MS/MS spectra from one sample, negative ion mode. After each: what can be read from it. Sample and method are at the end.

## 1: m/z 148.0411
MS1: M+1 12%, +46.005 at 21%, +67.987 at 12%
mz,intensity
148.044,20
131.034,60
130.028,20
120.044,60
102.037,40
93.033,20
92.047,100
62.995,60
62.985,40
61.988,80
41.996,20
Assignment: Precursor loses CH2O2 to 102.037. The ion is C8H6NO2-. This scan alone may not settle the call. Some main peaks are unassigned, so the spectrum may be mixed. Elutes at 0.8 min.

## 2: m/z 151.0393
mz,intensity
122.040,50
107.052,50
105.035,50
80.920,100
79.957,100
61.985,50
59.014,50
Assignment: Precursor loses CH2O2 to 105.035. The ion is C8H7O3-. Some main peaks are unassigned, so the spectrum may be mixed. Elutes at 0.8 min.

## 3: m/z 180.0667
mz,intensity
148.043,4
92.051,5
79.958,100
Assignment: Tentative composition C9H10NO3-. The call may need more than this one scan. Some main peaks are unassigned, so the spectrum may be mixed. The spectrum may be mixed. Elutes at 0.9 min.

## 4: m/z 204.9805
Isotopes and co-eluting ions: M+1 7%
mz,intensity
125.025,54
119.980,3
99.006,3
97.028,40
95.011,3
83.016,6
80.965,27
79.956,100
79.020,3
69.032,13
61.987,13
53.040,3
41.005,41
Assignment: Precursor loses SO3 to 125.025. Tentative composition C6H5O6S-. The call may need more than this one scan. Some main peaks are unassigned, so the spectrum may be mixed. Elutes at 0.7 min.

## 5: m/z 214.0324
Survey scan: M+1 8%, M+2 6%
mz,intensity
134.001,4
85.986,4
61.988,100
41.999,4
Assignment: Ranked ion formulas (unconfirmed): C6H7F3NO4- 0.11. Elutes at 0.8 min.

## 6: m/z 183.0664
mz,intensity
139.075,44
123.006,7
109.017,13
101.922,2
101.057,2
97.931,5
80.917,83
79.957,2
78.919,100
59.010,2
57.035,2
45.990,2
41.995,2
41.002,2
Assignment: Precursor loses CO2 to 139.075. Tentative composition C9H11O4-. The call may need more than this one scan. Some main peaks are unassigned, so the spectrum may be mixed. The spectrum may be mixed. Elutes at 1.2 min.

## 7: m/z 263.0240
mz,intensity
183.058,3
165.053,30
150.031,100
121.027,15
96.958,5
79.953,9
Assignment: Ranked ion formulas (unconfirmed): C10H7N4O3S- 0.78. If right, neutral C10H8N4O3S, [M-H]-. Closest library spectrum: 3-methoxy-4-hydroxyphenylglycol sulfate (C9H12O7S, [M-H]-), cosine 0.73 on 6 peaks; too weak to name it. Elutes at 0.8 min.

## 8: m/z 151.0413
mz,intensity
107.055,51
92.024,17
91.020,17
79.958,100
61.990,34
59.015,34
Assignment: Precursor loses C2H4O2 to 91.020. Fragments with one fitting formula: 59.015 C2H3O2-. Elutes at 0.8 min.

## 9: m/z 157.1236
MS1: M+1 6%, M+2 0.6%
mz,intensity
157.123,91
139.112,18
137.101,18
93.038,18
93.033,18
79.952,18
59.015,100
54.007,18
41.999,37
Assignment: Precursor loses H2O to 139.112. The ion is C9H17O2-. This scan alone may not settle the call. Elutes at 0.8 min.

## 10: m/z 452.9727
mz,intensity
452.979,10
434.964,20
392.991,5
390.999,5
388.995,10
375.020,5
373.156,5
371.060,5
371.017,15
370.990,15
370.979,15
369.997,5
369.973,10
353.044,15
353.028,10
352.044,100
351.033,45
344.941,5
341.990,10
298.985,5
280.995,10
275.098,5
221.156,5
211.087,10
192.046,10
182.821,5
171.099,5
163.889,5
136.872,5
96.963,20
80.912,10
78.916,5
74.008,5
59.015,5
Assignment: Fragments with one fitting formula: 59.015 C2H3O2-. The spectrum may be mixed. Elutes at 1.0 min.

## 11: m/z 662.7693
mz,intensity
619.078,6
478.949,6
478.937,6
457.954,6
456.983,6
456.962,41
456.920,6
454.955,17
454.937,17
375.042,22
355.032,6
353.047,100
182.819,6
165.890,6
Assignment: Likely inorganic or metal-containing ion. Elutes at 1.1 min.

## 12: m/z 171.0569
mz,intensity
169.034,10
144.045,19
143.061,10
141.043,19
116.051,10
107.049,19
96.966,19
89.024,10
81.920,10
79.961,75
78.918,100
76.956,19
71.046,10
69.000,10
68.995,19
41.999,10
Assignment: Fragments with one fitting formula: 143.061 C9H7N2-, 116.051 C8H6N-. The spectrum may be mixed. Elutes at 0.8 min.

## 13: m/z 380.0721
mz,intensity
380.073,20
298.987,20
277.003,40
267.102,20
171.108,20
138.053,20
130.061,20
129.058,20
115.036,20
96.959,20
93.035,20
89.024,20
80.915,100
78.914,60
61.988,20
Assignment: Fragments with one fitting formula: 93.035 C6H5O-, 89.024 C3H5O3-. Elutes at 1.1 min.

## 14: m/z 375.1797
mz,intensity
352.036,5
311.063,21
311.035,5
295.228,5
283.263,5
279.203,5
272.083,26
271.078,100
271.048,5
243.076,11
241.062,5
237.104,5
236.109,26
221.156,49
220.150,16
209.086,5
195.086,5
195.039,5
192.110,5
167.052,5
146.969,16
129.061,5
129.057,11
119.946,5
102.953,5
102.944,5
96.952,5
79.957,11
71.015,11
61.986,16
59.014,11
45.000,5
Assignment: Fragments with one fitting formula: 71.015 C3H3O2-, 59.014 C2H3O2-. The spectrum may be mixed. Elutes at 0.8 min.

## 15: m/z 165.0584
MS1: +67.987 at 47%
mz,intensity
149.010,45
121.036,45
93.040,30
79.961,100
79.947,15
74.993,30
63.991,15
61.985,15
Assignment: The ion is C6H13O3S-. This scan alone may not settle the call. Some main peaks are unassigned, so the spectrum may be mixed. Elutes at 0.9 min.

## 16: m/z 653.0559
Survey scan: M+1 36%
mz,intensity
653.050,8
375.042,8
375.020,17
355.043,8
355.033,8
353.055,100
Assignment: Ranked ion formulas (unconfirmed): C26H22O18P- 0.19. Elutes at 1.0 min.

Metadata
Source: Homo sapiens
Acquired on: ABI Sciex 6600 TripleTOF
Preparation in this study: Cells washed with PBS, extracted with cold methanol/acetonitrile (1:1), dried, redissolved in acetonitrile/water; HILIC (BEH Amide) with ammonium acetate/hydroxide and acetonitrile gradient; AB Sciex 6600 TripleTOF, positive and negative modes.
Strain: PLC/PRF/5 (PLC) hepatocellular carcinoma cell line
Material: Cultured cells
Genotype: circLARP2 knockout
Run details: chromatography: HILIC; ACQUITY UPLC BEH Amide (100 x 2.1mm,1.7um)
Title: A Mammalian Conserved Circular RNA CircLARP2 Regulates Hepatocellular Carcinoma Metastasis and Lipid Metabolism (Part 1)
